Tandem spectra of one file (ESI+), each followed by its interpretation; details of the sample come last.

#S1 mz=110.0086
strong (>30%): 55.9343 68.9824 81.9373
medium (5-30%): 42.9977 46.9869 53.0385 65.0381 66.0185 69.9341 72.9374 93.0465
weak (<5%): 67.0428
Likely inorganic or metal-containing ion.

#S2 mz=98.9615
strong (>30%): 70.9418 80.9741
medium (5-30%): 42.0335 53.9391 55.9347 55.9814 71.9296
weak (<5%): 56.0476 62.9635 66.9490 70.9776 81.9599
Likely inorganic or metal-containing ion.

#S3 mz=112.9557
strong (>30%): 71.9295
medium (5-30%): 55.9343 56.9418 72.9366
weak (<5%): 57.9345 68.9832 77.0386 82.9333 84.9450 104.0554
Likely inorganic or metal-containing ion.

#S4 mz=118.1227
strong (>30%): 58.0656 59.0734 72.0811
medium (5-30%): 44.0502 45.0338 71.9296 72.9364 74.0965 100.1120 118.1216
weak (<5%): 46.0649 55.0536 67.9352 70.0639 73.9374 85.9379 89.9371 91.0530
Likely N,N-Diethylethanolamine, CCN(CC)CCO (C6H15NO, [M+H]+).
Peak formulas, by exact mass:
  118.1216 = C6H16NO+ precursor
  100.1120 = C6H14N+ (loss of H2O)
  74.0965 = C4H12N+ (loss of C2H4O)
  72.0811 = C4H10N+ (loss of C2H6O)
  58.0656 = C3H8N+ (loss of C3H8O)
  45.0338 = C2H5O+ (loss of C4H11N)
  44.0502 = C2H6N+ (loss of C4H10O)
Chance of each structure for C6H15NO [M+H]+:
  N,N-Diethylethanolamine, CCN(CC)CCO 0.79
  other 0.21

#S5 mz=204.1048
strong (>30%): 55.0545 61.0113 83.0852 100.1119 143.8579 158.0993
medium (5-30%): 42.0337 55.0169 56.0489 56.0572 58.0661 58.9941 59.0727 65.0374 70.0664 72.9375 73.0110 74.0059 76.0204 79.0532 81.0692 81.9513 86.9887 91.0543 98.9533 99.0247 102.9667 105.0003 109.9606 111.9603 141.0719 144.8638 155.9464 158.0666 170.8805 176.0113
C9H18NO2S+; most likely C9H17NO2S as [M+H]+. No structure assigned. Likely class: Carboxylic acids and derivatives.
Peak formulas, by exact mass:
  158.0993 = C8H16NS+ (loss of CH2O2)
  105.0003 = C3H5O2S+ (loss of C6H13N)
  100.1119 = C6H14N+ (loss of C3H4O2S)
  91.0543 = C7H7+ (loss of C2H11NO2S)
  83.0852 = C6H11+ (loss of C3H7NO2S)
  81.0692 = C6H9+ (loss of C3H9NO2S)
  79.0532 = C6H7+ (loss of C3H11NO2S)
  76.0204 = C2H6NS+ (loss of C7H12O2)
  74.0059 = C2H4NS+ (loss of C7H14O2)
  73.0110 = C3H5S+ (loss of C6H13NO2)
  61.0113 = C2H5S+ (loss of C7H13NO2)
  58.9941 = C2H3S+ (loss of C7H15NO2)
  56.0489 = C3H6N+ (loss of C6H12O2S)
  55.0545 = C4H7+ (loss of C5H11NO2S)
  55.0169 = C3H3O+ (loss of C6H15NOS)
  42.0337 = C2H4N+ (loss of C7H14O2S)

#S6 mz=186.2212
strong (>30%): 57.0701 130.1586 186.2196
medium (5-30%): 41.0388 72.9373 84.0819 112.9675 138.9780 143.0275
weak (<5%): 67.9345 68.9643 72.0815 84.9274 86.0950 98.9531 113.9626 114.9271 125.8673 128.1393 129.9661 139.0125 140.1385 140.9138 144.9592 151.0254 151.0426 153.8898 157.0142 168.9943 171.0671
Precursor loses C4H8 to 130.1586. Fragments with one fitting formula: 130.1586 C8H20N+, 57.0701 C4H9+. Candidate ion formulas, none certain: C12H28N+ 0.28.

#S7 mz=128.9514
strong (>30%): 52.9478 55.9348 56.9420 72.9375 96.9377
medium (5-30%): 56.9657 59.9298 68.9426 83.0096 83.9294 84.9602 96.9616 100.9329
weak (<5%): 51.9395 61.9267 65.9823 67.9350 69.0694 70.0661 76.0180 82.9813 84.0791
Likely inorganic or metal-containing ion.

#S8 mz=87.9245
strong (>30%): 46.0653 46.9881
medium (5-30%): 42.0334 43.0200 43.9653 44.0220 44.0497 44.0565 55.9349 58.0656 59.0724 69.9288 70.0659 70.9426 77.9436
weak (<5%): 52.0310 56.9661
No annotation.

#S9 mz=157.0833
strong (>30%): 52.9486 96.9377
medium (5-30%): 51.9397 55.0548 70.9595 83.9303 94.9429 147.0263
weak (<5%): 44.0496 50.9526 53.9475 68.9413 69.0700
Likely inorganic or metal-containing ion.

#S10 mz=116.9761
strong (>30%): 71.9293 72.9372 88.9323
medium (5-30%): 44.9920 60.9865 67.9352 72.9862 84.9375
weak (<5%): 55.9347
Likely inorganic or metal-containing ion.

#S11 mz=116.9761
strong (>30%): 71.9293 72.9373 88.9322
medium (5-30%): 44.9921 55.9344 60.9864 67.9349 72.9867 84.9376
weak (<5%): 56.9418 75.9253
Likely inorganic or metal-containing ion.

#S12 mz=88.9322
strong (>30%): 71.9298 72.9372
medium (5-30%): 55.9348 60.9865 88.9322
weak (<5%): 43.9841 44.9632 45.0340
Likely inorganic or metal-containing ion.

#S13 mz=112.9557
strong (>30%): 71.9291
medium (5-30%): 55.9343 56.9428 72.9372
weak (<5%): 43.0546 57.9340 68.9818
Likely inorganic or metal-containing ion.

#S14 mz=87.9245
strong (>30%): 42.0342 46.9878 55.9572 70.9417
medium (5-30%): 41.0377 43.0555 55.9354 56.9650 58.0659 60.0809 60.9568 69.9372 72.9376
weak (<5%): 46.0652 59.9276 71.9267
Likely inorganic or metal-containing ion.

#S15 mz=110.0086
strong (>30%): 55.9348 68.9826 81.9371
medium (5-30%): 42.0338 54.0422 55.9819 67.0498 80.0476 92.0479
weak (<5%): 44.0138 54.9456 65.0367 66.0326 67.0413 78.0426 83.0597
Likely inorganic or metal-containing ion.

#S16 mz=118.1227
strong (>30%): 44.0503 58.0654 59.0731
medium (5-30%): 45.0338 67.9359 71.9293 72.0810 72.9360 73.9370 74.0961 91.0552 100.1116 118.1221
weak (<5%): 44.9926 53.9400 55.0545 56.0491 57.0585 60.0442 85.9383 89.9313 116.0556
Likely N,N-Diethylethanolamine, CCN(CC)CCO (C6H15NO, [M+H]+).
Peak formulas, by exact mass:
  118.1221 = C6H16NO+ precursor
  100.1116 = C6H14N+ (loss of H2O)
  74.0961 = C4H12N+ (loss of C2H4O)
  72.0810 = C4H10N+ (loss of C2H6O)
  58.0654 = C3H8N+ (loss of C3H8O)
  45.0338 = C2H5O+ (loss of C4H11N)
  44.0503 = C2H6N+ (loss of C4H10O)
Chance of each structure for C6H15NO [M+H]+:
  N,N-Diethylethanolamine, CCN(CC)CCO 0.78
  other 0.22

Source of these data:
Species: Homo sapiens
MS platform: 6545 Q-TOF LC/MS
Study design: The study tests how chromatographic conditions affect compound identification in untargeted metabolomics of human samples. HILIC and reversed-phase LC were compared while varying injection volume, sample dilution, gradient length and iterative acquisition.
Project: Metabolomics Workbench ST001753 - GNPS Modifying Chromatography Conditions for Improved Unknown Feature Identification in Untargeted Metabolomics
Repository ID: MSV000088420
